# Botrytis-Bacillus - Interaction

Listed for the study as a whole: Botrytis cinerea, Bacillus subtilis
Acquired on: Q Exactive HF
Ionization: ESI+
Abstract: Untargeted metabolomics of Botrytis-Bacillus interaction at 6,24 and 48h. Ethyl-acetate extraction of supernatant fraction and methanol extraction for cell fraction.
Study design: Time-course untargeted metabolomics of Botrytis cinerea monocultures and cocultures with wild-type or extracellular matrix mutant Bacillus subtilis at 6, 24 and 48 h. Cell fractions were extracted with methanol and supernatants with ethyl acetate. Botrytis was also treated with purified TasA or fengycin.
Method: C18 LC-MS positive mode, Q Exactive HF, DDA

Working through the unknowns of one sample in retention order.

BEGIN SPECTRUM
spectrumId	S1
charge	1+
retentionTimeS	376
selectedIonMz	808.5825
808.5761 = 3 = precursor
749.5074 = 9
625.5167 = 40
603.5342 = 15 = C37H72NaO4+
467.2512 = 4
146.9819 = 100 = C2H5NaO4P+
135.1169 = 3
121.1010 = 4 = C9H13+
109.1016 = 5 = C8H13+
97.1014 = 5 = C7H13+
95.0861 = 9 = C7H11+
86.0970 = 41 = C5H12N+
83.0860 = 8 = C6H11+
81.0705 = 7 = C6H9+
71.0737 = 5
69.0705 = 9 = C5H9+
67.0549 = 6 = C5H7+
57.0705 = 3
END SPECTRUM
C44H84NNaO8P+; most likely C44H84NO8P as [M+Na]+. No structure assigned. (p = 0.82)

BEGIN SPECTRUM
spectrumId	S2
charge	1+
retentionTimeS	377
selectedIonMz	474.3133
418.2505 = 15 = C24H37NO3P+ (loss of C4H8)
362.2306 = 2
362.1880 = 100 = C20H29NO3P+
306.1255 = 59 = C16H21NO3P+
250.0630 = 52 = C12H13NO3P+
222.8123 = 6
57.0707 = 15 = C4H9+
END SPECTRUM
Best ion formula, uncertain: C28H45NO3P+. (p = 0.72).
Candidates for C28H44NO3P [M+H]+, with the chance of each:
- CC(C)(C)c1ccc(OP(N)(=O)Oc2ccc(C(C)(C)C)cc2C(C)(C)C)c(C(C)(C)C)c1 (in silico): 0.18
- not listed: 0.82

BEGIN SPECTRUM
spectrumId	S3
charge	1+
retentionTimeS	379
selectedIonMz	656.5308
189.1481 = 4 = C10H21O3+
177.1120 = 8
145.1225 = 14 = C8H17O2+
133.0862 = 15
117.0910 = 9 = C6H13O2+
107.0704 = 3
101.0966 = 23 = C6H13O+
99.1168 = 5 = C7H15+
97.1012 = 4 = C7H13+
89.0602 = 100
87.0443 = 6 = C4H7O2+
85.1017 = 23 = C6H13+
83.0862 = 7 = C6H11+
73.0654 = 17 = C4H9O+
71.0862 = 36 = C5H11+
69.0701 = 4
57.0706 = 65 = C4H9+
55.0549 = 13 = C4H7+
END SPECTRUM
[M+NH4]+ of C34H70O10; probably CCCCCCCCCCCCCCCCOCCOCCOCCOCCOCCOCCOCCOCCOCCO or a near isomer. (p = 0.70).
Candidates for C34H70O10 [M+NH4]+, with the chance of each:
- CCCCCCCCCCCCCCCCOCCOCCOCCOCCOCCOCCOCCOCCOCCO: 0.70
- not listed: 0.30

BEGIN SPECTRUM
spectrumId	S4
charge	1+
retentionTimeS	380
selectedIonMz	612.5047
189.1477 = 3
177.1122 = 6
145.1223 = 15 = C8H17O2+
133.0861 = 17
117.0912 = 11 = C6H13O2+
107.0708 = 4
101.0965 = 23 = C6H13O+
99.1172 = 4 = C7H15+
97.1013 = 4
89.0602 = 100
87.0448 = 5 = C4H7O2+
85.1017 = 24 = C6H13+
83.0861 = 7 = C6H11+
74.0969 = 3
73.0655 = 17 = C4H9O+
71.0862 = 36 = C5H11+
57.0706 = 57 = C4H9+
55.0549 = 10 = C4H7+
END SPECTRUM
Tentatively CCCCCCCCCCCCOCCOCCOCCOCCOCCOCCOCCOCCOCCCC or a related isomer (C32H66O9, [M+NH4]+). (p = 0.66).
Candidates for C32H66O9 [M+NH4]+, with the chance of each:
- CCCCCCCCCCCCOCCOCCOCCOCCOCCOCCOCCOCCOCCCC: 0.66
- CCCCCCCCCCCCCCCCOCCOCCOCCOCCOCCOCCOCCOCCO: 0.04
- not listed: 0.30

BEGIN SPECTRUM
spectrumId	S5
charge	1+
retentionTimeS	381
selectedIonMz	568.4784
189.1483 = 4 = C10H21O3+
177.1124 = 7
145.1224 = 16 = C8H17O2+
133.0861 = 17
117.0912 = 9 = C6H13O2+
107.0705 = 3
101.0965 = 24 = C6H13O+
99.1173 = 3
97.1015 = 4
89.0602 = 100
87.0446 = 3
85.1017 = 23 = C6H13+
83.0861 = 7 = C6H11+
73.0654 = 15 = C4H9O+
71.0862 = 36 = C5H11+
69.0706 = 3
57.0706 = 54 = C4H9+
55.0550 = 10 = C4H7+
END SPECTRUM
Tentatively CCCCCCCCCCCCOCCOCCOCCOCCOCCOCCOCCOCCCC or a related isomer (C30H62O8, [M+NH4]+). (p = 0.61).
Candidates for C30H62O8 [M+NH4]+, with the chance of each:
- CCCCCCCCCCCCOCCOCCOCCOCCOCCOCCOCCOCCCC: 0.61
- not listed: 0.39

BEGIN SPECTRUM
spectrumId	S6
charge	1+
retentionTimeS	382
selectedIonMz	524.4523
189.1488 = 3
177.1120 = 6
145.1226 = 14 = C8H17O2+
133.0861 = 16
117.0914 = 7 = C6H13O2+
111.1171 = 2
107.0704 = 3
101.0965 = 22 = C6H13O+
99.1169 = 3
97.1015 = 4
89.0602 = 100
87.0446 = 3
85.1018 = 24 = C6H13+
83.0861 = 8 = C6H11+
73.0655 = 13 = C4H9O+
71.0862 = 38 = C5H11+
57.0706 = 61 = C4H9+
55.0550 = 10 = C4H7+
END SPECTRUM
Tentatively CCCCCCCCCCCCCCCCOCCOCCOCCOCCOCCOCCO or a related isomer (C28H58O7, [M+NH4]+). (p = 0.65).
Candidates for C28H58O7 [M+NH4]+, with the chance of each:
- CCCCCCCCCCCCCCCCOCCOCCOCCOCCOCCOCCO: 0.65
- not listed: 0.35

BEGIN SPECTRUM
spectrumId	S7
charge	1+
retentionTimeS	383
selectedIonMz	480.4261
239.1484 = 3
218.1790 = 8
177.1127 = 5
145.1225 = 12 = C8H17O2+
133.0862 = 15
117.0912 = 4 = C6H13O2+
107.0707 = 4
101.0965 = 23 = C6H13O+
97.1015 = 4
89.0602 = 100
87.0445 = 3
85.1017 = 21 = C6H13+
83.0861 = 6 = C6H11+
73.0655 = 12 = C4H9O+
71.0862 = 35 = C5H11+
69.0706 = 3
57.0706 = 66 = C4H9+
55.0550 = 11 = C4H7+
END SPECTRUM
Tentatively CCCCCCCCCCCCOCCOCCOCCOCCOCCOCCCC or a related isomer (C26H54O6, [M+NH4]+). (p = 0.69).
Candidates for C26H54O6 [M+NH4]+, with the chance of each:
- CCCCCCCCCCCCOCCOCCOCCOCCOCCOCCCC: 0.69
- not listed: 0.31

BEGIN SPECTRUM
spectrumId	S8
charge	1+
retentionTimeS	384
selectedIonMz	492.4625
224.2364 = 12
184.0735 = 11
167.9939 = 21
74.0971 = 100 = C4H12N+
57.9885 = 4
57.0707 = 15 = C4H9+
END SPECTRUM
Best ion formula, uncertain: C28H62NO5+. This ion alone may not settle the call. (p = 0.70)
